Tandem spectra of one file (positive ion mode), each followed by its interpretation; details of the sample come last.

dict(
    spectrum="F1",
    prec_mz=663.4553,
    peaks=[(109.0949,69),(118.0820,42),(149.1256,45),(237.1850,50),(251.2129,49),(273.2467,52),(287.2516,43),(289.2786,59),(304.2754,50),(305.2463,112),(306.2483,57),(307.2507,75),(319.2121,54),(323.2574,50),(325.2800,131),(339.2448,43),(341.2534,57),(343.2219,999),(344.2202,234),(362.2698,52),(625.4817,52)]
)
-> Best ion formula, uncertain: C40H64NaO6+. Confidence 0.55. Retention time: 16.8 min.
Peak formulas, by exact mass: m/z 307.2507 C16H35O5+; m/z 319.2121 C16H31O6+; m/z 343.2219 C20H32NaO3+

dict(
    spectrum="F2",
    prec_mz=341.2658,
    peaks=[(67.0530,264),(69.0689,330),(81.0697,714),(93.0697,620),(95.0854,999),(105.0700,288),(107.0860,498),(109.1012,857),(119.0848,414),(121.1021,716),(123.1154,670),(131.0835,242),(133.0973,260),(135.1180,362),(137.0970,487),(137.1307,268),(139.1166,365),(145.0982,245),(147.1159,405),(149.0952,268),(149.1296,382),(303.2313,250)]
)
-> Best ion formula, uncertain: C20H37O4+. A better scan would help confirm this. Confidence 0.89. Retention time: 13.1 min.
Peak formulas, by exact mass: m/z 67.0530 C5H7+; m/z 69.0689 C5H9+; m/z 81.0697 C6H9+; m/z 93.0697 C7H9+; m/z 95.0854 C7H11+; m/z 105.0700 C8H9+; m/z 107.0860 C8H11+; m/z 109.1012 C8H13+; m/z 119.0848 C9H11+; m/z 135.1180 C10H15+; m/z 137.0970 C9H13O+; m/z 137.1307 C10H17+; m/z 147.1159 C11H15+; m/z 149.0952 C10H13O+

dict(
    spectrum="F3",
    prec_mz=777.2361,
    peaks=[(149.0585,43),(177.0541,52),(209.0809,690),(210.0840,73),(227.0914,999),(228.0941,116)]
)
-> Best ion formula, uncertain: C33H45O21+. Confidence 0.66. Retention time: 3.9 min.
Peak formulas, by exact mass: m/z 149.0585 C9H9O2+; m/z 177.0541 C10H9O3+; m/z 209.0809 C11H13O4+; m/z 227.0914 C11H15O5+

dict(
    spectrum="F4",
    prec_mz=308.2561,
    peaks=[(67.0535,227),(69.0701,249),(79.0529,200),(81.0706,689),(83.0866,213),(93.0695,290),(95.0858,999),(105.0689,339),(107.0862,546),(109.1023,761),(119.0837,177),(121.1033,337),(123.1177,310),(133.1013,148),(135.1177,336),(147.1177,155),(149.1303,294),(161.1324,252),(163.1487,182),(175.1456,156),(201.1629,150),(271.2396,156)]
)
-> Best ion formula, uncertain: C19H34NO2+. Confidence 0.87. Retention time: 10.6 min.
Peak formulas, by exact mass: m/z 67.0535 C5H7+; m/z 69.0701 C5H9+; m/z 79.0529 C6H7+; m/z 81.0706 C6H9+; m/z 83.0866 C6H11+; m/z 93.0695 C7H9+; m/z 95.0858 C7H11+; m/z 105.0689 C8H9+; m/z 107.0862 C8H11+; m/z 109.1023 C8H13+; m/z 119.0837 C9H11+; m/z 133.1013 C10H13+; m/z 135.1177 C10H15+; m/z 147.1177 C11H15+; m/z 161.1324 C12H17+; m/z 163.1487 C12H19+

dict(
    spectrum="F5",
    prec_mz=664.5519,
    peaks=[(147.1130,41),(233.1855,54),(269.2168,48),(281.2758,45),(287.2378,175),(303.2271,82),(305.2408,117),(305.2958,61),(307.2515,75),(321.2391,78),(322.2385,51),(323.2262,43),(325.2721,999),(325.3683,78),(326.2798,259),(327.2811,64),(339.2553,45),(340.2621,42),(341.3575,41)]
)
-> Best ion formula, uncertain: C40H74NO6+. Retention time: 22.2 min.
Peak formulas, by exact mass: m/z 287.2378 C20H31O+; m/z 321.2391 C20H33O3+; m/z 322.2385 C19H32NO3+; m/z 325.2721 C20H37O3+; m/z 340.2621 C23H34NO+

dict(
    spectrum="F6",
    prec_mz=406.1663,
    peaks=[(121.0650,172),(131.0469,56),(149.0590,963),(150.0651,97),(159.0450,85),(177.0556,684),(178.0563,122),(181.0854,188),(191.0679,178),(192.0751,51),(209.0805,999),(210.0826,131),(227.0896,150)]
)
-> Tentatively Geniposide, COC(=O)C1=COC(OC2OC(CO)C(O)C(O)C2O)C2C(CO)=CCC12 or a related isomer (C17H24O10, [M+NH4]+). A better scan would help confirm this. Confidence 0.66. Retention time: 3.7 min.
Peak formulas, by exact mass: m/z 121.0650 C8H9O+; m/z 149.0590 C9H9O2+; m/z 159.0450 C10H7O2+; m/z 177.0556 C10H9O3+; m/z 181.0854 C10H13O3+; m/z 191.0679 C11H11O3+; m/z 209.0805 C11H13O4+; m/z 227.0896 C11H15O5+
Ranked candidates for C17H24O10 [M+NH4]+: Geniposide, COC(=O)C1=COC(OC2OC(CO)C(O)C(O)C2O)C2C(CO)=CCC12: 0.66; 7,8-Dehydropenstemonoside, COC(=O)C1=COC(OC2OC(CO)C(O)C(O)C2O)C2C(C)=CC(O)C12: 0.05; none of these: 0.29

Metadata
Organism: Eremophila abietina
Mass spectrometer: micrOTOF-Q II
Study design: Leaf extracts of 291 species and subspecies of the plant tribe Myoporeae, mainly Eremophila, were profiled by untargeted LC-MS/MS to build a molecular network of chemical diversity. Samples are grouped by phylogenetic clade, leaf traits, pollination, distribution and traditional use. Pooled QC samples are included.
Phylogenetic clade: h11
Setting: eremean
Material: leaf extract
Project: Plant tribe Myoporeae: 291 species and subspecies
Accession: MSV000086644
